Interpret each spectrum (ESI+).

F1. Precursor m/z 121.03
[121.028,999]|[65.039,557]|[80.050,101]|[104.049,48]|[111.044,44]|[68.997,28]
Small ions: 65.039 C5H5+. It comes off at 9.2 min.

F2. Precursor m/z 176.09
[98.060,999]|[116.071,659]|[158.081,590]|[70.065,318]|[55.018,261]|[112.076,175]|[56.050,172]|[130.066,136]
Small ions: 158.081 C7H12NO3+, 112.076 C6H10NO+, 98.060 C5H8NO+, 70.065 C4H8N+. Commonly read as 70.065 (proline immonium), though other structures fit. It comes off at 9.1 min.

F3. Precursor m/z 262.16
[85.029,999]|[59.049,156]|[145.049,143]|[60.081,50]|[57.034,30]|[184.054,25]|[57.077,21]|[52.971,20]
Small ions: 85.029 C4H5O2+, 60.081 C3H10N+, 59.049 C3H7O+. Commonly read as 85.029 (the acylcarnitine marker), though other structures fit. It comes off at 9.0 min.

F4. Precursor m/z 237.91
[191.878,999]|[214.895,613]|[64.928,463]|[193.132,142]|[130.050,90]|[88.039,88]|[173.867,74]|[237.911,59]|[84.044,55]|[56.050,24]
Likely inorganic or metal-containing ion. It comes off at 9.2 min.

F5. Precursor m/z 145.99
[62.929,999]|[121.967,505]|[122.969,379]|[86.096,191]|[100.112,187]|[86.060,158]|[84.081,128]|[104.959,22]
Reads as copper adduct ion (CuC4H7N2+). It comes off at 8.9 min.

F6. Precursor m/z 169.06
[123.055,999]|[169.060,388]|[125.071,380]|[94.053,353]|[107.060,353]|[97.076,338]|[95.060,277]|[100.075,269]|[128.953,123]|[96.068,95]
Small ions: 125.071 C6H9N2O+, 107.060 C6H7N2+, 100.075 C5H10NO+, 97.076 C5H9N2+, 95.060 C5H7N2+. It comes off at 9.2 min.

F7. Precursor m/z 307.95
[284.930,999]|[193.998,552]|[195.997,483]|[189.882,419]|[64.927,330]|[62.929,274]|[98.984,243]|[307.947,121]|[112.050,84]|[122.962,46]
Likely inorganic or metal-containing ion. It comes off at 8.9 min.

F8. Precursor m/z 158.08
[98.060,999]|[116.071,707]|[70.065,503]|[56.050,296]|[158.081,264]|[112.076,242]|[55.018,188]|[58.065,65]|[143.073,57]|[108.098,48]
Small ions: 116.071 C5H10NO2+, 112.076 C6H10NO+, 98.060 C5H8NO+, 70.065 C4H8N+, 58.065 C3H8N+, 56.050 C3H6N+, 55.018 C3H3O+. Commonly read as 70.065 (proline immonium), though other structures fit. It comes off at 9.1 min.

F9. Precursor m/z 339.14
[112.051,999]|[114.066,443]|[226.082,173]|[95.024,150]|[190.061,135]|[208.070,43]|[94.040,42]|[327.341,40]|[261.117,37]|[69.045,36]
Small ions: 112.051 C4H6N3O+, 95.024 C4H3N2O+. It comes off at 8.9 min.

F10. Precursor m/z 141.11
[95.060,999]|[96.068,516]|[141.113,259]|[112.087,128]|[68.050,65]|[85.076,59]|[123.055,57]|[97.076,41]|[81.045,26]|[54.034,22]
Unassigned. It comes off at 9.1 min.

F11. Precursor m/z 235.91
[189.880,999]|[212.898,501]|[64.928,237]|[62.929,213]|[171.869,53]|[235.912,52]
Likely inorganic or metal-containing ion. It comes off at 8.9 min.

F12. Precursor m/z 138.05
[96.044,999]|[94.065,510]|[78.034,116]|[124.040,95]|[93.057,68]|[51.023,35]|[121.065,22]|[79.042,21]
Not annotated. It comes off at 9.0 min.

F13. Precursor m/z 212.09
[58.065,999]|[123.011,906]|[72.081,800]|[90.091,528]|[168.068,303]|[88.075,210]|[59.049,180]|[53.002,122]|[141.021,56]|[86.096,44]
Small ions: 90.091 C4H12NO+, 88.075 C4H10NO+, 72.081 C4H10N+, 59.049 C3H7O+, 58.065 C3H8N+. It comes off at 9.0 min.

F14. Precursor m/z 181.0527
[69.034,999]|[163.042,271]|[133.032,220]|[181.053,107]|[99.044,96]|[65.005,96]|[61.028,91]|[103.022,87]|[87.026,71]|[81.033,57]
Small ions: 61.028 C2H5O2+. It comes off at 9.0 min.

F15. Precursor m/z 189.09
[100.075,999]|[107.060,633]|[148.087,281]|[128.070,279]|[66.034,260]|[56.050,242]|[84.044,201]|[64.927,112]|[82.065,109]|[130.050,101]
Small ions: 148.087 C8H10N3+, 82.065 C5H8N+, 66.034 C4H4N+, 56.050 C3H6N+. It comes off at 9.2 min.

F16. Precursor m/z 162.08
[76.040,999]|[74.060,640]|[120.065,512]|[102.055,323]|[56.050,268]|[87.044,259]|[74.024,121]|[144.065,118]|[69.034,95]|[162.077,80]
Small ions: 56.050 C3H6N+. It comes off at 9.1 min.

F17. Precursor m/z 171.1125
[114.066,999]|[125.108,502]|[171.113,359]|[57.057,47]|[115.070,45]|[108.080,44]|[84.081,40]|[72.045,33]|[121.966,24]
Small ions: 125.108 C7H13N2+. It comes off at 9.1 min.

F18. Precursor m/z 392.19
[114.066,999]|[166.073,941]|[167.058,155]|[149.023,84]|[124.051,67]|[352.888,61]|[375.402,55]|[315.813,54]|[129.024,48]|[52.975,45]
Small ions: 166.073 C6H8N5O+, 149.023 C8H5O3+. It comes off at 9.0 min.

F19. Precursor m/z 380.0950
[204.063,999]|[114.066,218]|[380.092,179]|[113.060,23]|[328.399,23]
Small ions: 114.066 C4H8N3O+. It comes off at 9.2 min.

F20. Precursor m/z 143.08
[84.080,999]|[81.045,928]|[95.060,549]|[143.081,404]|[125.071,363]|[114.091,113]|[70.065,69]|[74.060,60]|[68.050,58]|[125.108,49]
Small ions: 125.071 C6H9N2O+, 95.060 C5H7N2+, 84.080 C5H10N+, 81.045 C4H5N2+, 70.065 C4H8N+, 68.050 C4H6N+. Commonly read as 84.080 (lysine or pipecolate immonium), though other structures fit. It comes off at 9.1 min.

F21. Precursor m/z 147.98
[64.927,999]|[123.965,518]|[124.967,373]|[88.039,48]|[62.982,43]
Likely inorganic or metal-containing ion. It comes off at 9.1 min.

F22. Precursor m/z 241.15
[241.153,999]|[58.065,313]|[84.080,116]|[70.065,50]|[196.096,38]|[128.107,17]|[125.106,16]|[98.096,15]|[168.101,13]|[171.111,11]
Small ions: 84.080 C5H10N+, 58.065 C3H8N+. Commonly read as 84.080 (lysine or pipecolate immonium), though other structures fit. It comes off at 8.9 min.

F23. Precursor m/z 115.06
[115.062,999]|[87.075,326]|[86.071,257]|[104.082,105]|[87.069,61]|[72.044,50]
Small ions: 72.044 C3H6NO+. It comes off at 9.2 min.

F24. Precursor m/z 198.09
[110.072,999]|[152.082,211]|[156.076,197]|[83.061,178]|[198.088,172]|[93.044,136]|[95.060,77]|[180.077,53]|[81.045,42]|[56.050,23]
Not annotated. It comes off at 9.1 min.

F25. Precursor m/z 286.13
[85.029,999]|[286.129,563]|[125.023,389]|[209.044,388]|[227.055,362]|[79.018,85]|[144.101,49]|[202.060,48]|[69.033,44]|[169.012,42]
Small ions: 85.029 C4H5O2+, 79.018 C5H3O+. It comes off at 9.1 min.

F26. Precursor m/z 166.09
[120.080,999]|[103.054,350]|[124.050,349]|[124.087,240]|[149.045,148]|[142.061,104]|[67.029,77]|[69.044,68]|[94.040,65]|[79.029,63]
Not annotated. It comes off at 9.1 min.

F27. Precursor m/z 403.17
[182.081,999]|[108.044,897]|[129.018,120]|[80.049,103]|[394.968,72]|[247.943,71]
Small ions: 129.018 C5H5O4+, 108.044 C6H6NO+, 80.049 C5H6N+. It comes off at 9.2 min.

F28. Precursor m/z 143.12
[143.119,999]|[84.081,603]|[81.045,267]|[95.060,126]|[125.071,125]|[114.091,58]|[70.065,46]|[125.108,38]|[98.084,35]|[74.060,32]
Small ions: 125.108 C7H13N2+, 84.081 C5H10N+. Commonly read as 84.081 (lysine or pipecolate immonium), though other structures fit. It comes off at 9.1 min.

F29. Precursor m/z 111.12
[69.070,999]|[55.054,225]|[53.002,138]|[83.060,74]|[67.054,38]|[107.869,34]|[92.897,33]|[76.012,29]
No annotation. It comes off at 9.1 min.

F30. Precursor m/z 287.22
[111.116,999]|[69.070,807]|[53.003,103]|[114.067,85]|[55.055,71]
Small ions: 69.070 C5H9+, 55.055 C4H7+. It comes off at 9.1 min.

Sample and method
Organism: Homo sapiens
MS platform: Q Exactive
Sample: clinical group: resistant hypertension patients; method: pHILIC, Q Exactive, positive mode MS/MS; extract: chloroform/methanol/water (1:3:1); smoking: ExSmoker; material: urine
Title: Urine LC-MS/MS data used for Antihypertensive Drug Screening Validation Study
